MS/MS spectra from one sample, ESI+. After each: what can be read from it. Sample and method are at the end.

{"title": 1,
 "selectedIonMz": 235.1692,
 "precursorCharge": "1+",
 "peaks": [[57.0705, 15.3, "C4H9+ from *C(C)(C)C"], [73.0289, 0.6], [93.0701, 0.5], [95.0855, 1.0, "C7H11+"], [123.0438, 0.8], [133.0650, 4.2, "C9H9O+"], [179.1068, 21.2, "C11H15O2+ from *c1cc(C=O)cc(C(C)(C)C)c1O"], [180.1105, 2.6], [189.1629, 0.5], [211.9403, 0.5], [235.1696, 100.0, "precursor"]]}
Result: [M+H]+ of C15H22O2, probably 3,5-Ditert-butyl-4-hydroxybenzaldehyde, CC(C)(C)c1cc(C=O)cc(C(C)(C)C)c1O. RT 313 s.
Candidates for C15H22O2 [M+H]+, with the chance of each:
3,5-Ditert-butyl-4-hydroxybenzaldehyde, CC(C)(C)c1cc(C=O)cc(C(C)(C)C)c1O, p=0.87
3,5-Di-tert-butylsalicylaldehyde, CC(C)(C)c1cc(C=O)c(O)c(C(C)(C)C)c1, p=0.06
not listed, p=0.07

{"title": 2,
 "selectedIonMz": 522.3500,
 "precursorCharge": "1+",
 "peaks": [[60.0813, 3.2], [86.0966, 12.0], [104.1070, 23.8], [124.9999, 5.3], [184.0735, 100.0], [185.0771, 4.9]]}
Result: By mass alone: 104.1070 C5H14NO+, 86.0966 C5H12N+. Often a marker: 104.1070 (choline); isomers are possible. Formula: undetermined. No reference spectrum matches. RT 311 s.

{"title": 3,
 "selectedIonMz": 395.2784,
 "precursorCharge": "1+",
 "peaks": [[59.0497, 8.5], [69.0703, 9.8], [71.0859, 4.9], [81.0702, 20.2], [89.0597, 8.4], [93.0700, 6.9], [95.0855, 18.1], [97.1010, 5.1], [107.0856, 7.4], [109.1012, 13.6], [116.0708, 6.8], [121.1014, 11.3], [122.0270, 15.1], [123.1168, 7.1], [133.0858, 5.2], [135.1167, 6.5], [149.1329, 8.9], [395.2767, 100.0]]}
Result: By mass alone: 149.1329 C11H17+, 135.1167 C10H15+, 123.1168 C9H15+, 121.1014 C9H13+, 116.0708 C5H10NO2+, 109.1012 C8H13+, 107.0856 C8H11+, 97.1010 C7H13+, 95.0855 C7H11+, 93.0700 C7H9+, 89.0597 C4H9O2+, 81.0702 C6H9+, 71.0859 C5H11+, 69.0703 C5H9+, 59.0497 C3H7O+. Often a marker: 89.0597 (polyethylene glycol unit); isomers are possible. Formula: undetermined. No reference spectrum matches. RT 310 s.

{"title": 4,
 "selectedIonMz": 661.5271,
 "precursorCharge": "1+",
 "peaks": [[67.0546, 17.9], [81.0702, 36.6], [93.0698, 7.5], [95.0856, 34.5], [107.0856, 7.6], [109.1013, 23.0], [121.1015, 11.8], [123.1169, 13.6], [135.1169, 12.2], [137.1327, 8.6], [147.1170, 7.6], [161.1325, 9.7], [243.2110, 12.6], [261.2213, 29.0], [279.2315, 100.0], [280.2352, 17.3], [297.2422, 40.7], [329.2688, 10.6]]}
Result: By mass alone: 161.1325 C12H17+, 147.1170 C11H15+, 137.1327 C10H17+, 135.1169 C10H15+, 123.1169 C9H15+, 121.1015 C9H13+, 109.1013 C8H13+, 107.0856 C8H11+, 95.0856 C7H11+, 93.0698 C7H9+, 81.0702 C6H9+, 67.0546 C5H7+. Formula candidates: C37H73O9+ (score 0.43, explains 95%); C36H74N2O6P+ (score 0.18, explains 95%). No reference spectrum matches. RT 311 s.

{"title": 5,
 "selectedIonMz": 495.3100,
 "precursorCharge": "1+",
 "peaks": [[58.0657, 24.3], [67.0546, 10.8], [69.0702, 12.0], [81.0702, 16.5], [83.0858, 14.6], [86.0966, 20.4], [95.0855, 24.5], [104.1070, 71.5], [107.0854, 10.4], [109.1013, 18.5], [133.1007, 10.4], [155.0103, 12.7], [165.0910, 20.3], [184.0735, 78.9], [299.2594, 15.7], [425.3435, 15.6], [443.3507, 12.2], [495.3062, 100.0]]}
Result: By mass alone: 109.1013 C8H13+, 107.0854 C8H11+, 104.1070 C5H14NO+, 95.0855 C7H11+, 86.0966 C5H12N+, 83.0858 C6H11+, 81.0702 C6H9+, 69.0702 C5H9+, 67.0546 C5H7+, 58.0657 C3H8N+. Often a marker: 104.1070 (choline); isomers are possible. Formula: undetermined. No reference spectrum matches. RT 314 s.

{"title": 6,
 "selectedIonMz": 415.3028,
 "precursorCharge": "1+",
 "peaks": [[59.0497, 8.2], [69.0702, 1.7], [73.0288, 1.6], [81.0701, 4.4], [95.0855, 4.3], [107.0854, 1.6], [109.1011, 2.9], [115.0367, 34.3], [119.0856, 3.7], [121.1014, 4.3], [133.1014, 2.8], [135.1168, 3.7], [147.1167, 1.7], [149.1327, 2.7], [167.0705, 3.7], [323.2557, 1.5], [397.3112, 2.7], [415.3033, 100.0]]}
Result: By mass alone: 149.1327 C11H17+, 147.1167 C11H15+, 135.1168 C10H15+, 133.1014 C10H13+, 121.1014 C9H13+, 119.0856 C9H11+, 109.1011 C8H13+, 95.0855 C7H11+, 81.0701 C6H9+, 59.0497 C3H7O+. Formula: undetermined. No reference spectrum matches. RT 314 s.

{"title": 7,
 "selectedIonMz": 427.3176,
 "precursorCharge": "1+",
 "peaks": [[81.0701, 6.9, "C6H9+"], [95.0857, 12.0, "C7H11+"], [107.0858, 9.0, "C8H11+"], [109.1013, 10.8, "C8H13+"], [115.0367, 21.6], [119.0857, 8.1, "C9H11+"], [121.1013, 8.3, "C9H13+"], [133.1013, 8.4, "C10H13+"], [135.1170, 7.1, "C10H15+"], [149.1330, 6.6, "C11H17+"], [159.1173, 6.5, "C12H15+"], [161.1329, 7.7, "C12H17+"], [177.1639, 8.7, "C13H21+"], [189.1636, 7.0, "C14H21+"], [203.1436, 6.9, "C14H19O+"], [205.1587, 8.0, "C14H21O+"], [217.1591, 8.8, "C15H21O+"], [427.3176, 100.0, "precursor"]]}
Result: Ion formula probably C28H43O3+. Possibly formed in the source. RT 312 s.

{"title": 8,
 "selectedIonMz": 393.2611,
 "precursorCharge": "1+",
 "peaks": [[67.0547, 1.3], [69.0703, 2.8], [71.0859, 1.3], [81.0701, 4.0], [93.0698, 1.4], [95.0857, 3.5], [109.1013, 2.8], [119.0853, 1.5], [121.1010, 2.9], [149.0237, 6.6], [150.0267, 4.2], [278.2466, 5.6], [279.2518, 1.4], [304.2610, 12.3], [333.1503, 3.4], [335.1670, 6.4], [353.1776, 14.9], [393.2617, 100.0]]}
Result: Ion formula C21H38NaO5+; adduct and structure open. This ion alone may not settle the call. RT 313 s.

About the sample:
Species: Mus musculus
Instrument: Q Exactive
Preparation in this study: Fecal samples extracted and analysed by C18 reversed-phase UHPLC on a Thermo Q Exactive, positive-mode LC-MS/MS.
Latitude and longitude as deposited: 42.06 N, 87.67 W
Medium: regular chow diet
Treatment: control (no sleep disruption)
Material: feces
Time: day 4 of sleep disruption
Strain: C57BL/6N
Method: C18 RP UHPLC, Q Exactive, positive mode
Project: ONR MouseStudy
Keywords: Sleep Disruption
